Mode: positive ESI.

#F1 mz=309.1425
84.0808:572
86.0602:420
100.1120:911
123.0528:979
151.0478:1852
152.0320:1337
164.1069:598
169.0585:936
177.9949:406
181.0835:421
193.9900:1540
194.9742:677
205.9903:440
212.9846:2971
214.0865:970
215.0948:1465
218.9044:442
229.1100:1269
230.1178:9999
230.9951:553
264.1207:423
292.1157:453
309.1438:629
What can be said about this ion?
The ion is C13H22N2NaO5+. This scan alone may not settle the call. Some main peaks are unassigned, so the spectrum may be mixed. Energy setting: 40.

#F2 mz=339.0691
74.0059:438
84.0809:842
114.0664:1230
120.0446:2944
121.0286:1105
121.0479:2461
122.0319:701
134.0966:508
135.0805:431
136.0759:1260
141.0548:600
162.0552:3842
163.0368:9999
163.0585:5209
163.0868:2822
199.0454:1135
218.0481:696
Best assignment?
Ion formula probably C13H16NaO9+. This scan alone may not settle the call. Energy setting: 40.

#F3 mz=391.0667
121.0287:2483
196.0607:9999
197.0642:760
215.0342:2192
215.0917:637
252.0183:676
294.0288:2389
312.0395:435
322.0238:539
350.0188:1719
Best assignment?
Neutral losses: C6H8O6 to 215.0342. Ranked ion formulas (unconfirmed): C16H15ClF3N2O4+ 0.11. Energy setting: 15.

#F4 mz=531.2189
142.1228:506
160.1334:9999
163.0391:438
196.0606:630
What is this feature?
Ranked ion formulas (unconfirmed): C23H35N2O12+ 0.84. Under C23H35N2O12+: main product ions: 196.0606 C9H10NO4+, 163.0391 C9H7O3+, 160.1334 C8H18NO2+, 142.1228 C8H16NO+. Energy setting: 20.

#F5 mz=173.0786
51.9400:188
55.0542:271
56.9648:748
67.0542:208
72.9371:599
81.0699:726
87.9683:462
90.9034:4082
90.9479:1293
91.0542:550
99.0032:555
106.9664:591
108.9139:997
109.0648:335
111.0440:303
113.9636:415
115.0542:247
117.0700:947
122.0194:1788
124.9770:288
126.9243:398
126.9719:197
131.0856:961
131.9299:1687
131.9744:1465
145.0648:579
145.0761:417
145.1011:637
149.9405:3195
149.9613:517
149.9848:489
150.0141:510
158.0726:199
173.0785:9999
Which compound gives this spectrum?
Ion formula probably C6H14NaO4+. This spectrum alone may not be enough to confirm it. Some main peaks are unassigned, so the spectrum may be mixed. Energy setting: 30.

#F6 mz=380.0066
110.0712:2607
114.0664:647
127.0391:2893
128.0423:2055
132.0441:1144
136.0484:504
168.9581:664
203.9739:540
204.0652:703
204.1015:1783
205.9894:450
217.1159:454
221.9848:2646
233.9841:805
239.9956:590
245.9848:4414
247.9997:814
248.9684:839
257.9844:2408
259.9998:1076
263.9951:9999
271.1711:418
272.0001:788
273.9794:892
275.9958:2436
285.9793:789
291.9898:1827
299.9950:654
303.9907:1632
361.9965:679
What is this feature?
Reads as calcium adduct ion (CaC11H15NO9Cl+). Energy setting: 30.

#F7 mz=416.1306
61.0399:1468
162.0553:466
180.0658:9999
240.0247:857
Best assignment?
Ranked ion formulas (unconfirmed): C16H22N3O10+ 0.76. Top candidate: [M+H]+ of C16H21N3O10. Under C16H22N3O10+: main product ions: 240.0247 C8H6N3O6+, 180.0658 C9H10NO3+, 162.0553 C9H8NO2+. Energy setting: 20.

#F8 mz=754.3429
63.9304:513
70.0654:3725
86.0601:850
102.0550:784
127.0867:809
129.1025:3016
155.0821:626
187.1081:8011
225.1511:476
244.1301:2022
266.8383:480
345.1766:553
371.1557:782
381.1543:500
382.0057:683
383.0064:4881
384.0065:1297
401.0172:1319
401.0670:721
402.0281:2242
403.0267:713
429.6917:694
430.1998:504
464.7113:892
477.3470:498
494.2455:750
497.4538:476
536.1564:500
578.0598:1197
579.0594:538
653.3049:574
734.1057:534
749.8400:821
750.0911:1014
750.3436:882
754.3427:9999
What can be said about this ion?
By mass alone: 155.0821 C7H11N2O2+, 129.1025 C6H13N2O+, 127.0867 C6H11N2O+, 102.0550 C4H8NO2+, 86.0601 C4H8NO+, 70.0654 C4H8N+. Commonly read as 70.0654 (proline immonium), though other structures fit. Energy setting: 25.

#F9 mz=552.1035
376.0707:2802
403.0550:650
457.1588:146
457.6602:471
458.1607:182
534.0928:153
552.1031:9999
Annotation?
Neutral losses: C6H8O6 to 376.0707. Ranked ion formulas (unconfirmed): C20H28NO13P2+ 0.62. Top candidate: [M+H]+ of C20H27NO13P2. Under C20H28NO13P2+: fragment formulas: 534.0928 C20H26NO12P2+, 403.0550 C12H21O11P2+, 376.0707 C14H20NO7P2+. Energy setting: 10.

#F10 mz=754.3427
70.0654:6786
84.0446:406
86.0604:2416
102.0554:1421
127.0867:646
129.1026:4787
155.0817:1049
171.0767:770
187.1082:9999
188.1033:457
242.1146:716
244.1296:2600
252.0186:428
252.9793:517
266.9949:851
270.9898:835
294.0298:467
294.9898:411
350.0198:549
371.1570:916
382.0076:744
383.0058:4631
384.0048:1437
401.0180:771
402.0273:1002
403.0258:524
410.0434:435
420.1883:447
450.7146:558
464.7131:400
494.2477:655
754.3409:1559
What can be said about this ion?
By mass alone: 171.0767 C7H11N2O3+, 155.0817 C7H11N2O2+, 129.1026 C6H13N2O+, 127.0867 C6H11N2O+, 102.0554 C4H8NO2+, 86.0604 C4H8NO+, 70.0654 C4H8N+. Commonly read as 70.0654 (proline immonium), though other structures fit. Energy setting: 30.

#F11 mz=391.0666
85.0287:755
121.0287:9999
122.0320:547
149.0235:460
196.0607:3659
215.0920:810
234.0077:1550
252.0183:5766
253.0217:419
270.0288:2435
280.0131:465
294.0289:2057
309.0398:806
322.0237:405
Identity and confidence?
By mass alone: 85.0287 C4H5O2+. Energy setting: 30.

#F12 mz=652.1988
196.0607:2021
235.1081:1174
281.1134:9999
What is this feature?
Ranked ion formulas (unconfirmed): C28H34N3O15+ 0.46. Energy setting: 20.

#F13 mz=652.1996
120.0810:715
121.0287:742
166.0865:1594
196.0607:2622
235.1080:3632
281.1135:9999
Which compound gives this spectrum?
Ranked ion formulas (unconfirmed): C28H34N3O15+ 0.51. Top candidate: [M+H]+ of C28H33N3O15. Under C28H34N3O15+: fragment formulas: 281.1135 C13H17N2O5+, 235.1080 C12H15N2O3+, 196.0607 C9H10NO4+, 166.0865 C9H12NO2+, 121.0287 C7H5O2+, 120.0810 C8H10N+. Energy setting: 25.

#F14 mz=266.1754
58.0653:9999 "C3H8N+"
220.0832:425
What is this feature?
Ion C15H24NO3+, likely [M+H]+ of C15H23NO3; structure open. Energy setting: 30.

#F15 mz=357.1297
70.0651:440 "C4H8N+"
81.0334:475 "C5H5O+"
85.0283:655 "C4H5O2+"
121.0759:496 "C7H9N2+"
125.0713:1206 "C6H9N2O+"
133.0761:4748 "C8H9N2+"
134.0840:1355 "C8H10N2+•"
135.0918:9999 "C8H11N2+"
145.0760:1149 "C9H9N2+"
151.0389:710 "C8H7O3+"
163.0867:2308 "C9H11N2O+"
253.0021:776
266.0095:774
271.0123:793
Best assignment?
Ion C15H21N2O8+, likely [M+H]+ of C15H20N2O8; structure open. Energy setting: 50.

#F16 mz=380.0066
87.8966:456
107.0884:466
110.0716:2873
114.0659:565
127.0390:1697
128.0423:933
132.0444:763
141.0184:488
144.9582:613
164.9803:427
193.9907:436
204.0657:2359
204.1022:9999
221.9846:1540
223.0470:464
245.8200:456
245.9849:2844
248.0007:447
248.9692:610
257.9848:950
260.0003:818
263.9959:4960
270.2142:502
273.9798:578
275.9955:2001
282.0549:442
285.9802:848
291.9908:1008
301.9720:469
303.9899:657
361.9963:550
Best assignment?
Reads as calcium adduct ion (CaC11H15NO9Cl+). Energy setting: 30.

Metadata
Organism listed for the study: Homo sapiens
Project: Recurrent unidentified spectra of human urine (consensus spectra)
